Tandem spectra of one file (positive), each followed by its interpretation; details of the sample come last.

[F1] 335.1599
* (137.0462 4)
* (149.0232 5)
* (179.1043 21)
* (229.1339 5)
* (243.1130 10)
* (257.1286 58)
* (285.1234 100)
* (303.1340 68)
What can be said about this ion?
Tentative composition C17H23N2O5+. Eluted at 831 s.
Peak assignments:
149.0232 C8H5O3+
229.1339 C14H17N2O+
243.1130 C14H15N2O2+ loss of C3H8O3
257.1286 C15H17N2O2+ loss of C2H6O3
285.1234 C16H17N2O3+ loss of CH6O2
303.1340 C16H19N2O4+ loss of CH4O

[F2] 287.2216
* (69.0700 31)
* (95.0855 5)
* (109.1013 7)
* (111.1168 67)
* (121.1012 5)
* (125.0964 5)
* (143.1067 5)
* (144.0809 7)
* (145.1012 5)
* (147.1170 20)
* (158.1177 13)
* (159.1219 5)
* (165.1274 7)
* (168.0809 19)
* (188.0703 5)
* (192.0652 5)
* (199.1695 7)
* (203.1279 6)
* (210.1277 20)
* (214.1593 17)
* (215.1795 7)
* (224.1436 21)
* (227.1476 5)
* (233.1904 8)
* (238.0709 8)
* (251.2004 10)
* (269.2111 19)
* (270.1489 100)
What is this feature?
C16H31O4+; most likely C16H30O4 as [M+H]+. No structure assigned. Eluted at 833 s.

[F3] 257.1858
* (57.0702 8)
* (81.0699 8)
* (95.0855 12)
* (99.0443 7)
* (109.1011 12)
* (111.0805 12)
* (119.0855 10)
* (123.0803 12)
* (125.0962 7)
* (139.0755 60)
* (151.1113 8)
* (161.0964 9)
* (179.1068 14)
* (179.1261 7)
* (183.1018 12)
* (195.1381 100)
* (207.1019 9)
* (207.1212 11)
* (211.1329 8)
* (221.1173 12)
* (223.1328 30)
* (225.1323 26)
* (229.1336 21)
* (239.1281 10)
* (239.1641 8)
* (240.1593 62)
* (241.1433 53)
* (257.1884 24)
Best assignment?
C13H25N2O3+; most likely C13H21NO3 as [M+NH4]+. No structure assigned. Eluted at 830 s.
Peak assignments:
57.0702 C4H9+
81.0699 C6H9+
95.0855 C7H11+
99.0443 C5H7O2+
109.1011 C8H13+
111.0805 C7H11O+
119.0855 C9H11+
123.0803 C8H11O+
125.0962 C8H13O+
139.0755 C8H11O2+
151.1113 C10H15O+
161.0964 C11H13O+ loss of C2H12N2O2
179.1068 C11H15O2+ loss of C2H10N2O
183.1018 C10H15O3+ loss of C3H10N2
195.1381 C12H19O2+ loss of CH6N2O
211.1329 C12H19O3+ loss of CH6N2
240.1593 C13H22NO3+ loss of NH3
257.1884 precursor

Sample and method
Source given for the study: environmental samples
Extract: PPL solid-phase extraction
Material: algae extract
Method: laboratory 24
Dataset: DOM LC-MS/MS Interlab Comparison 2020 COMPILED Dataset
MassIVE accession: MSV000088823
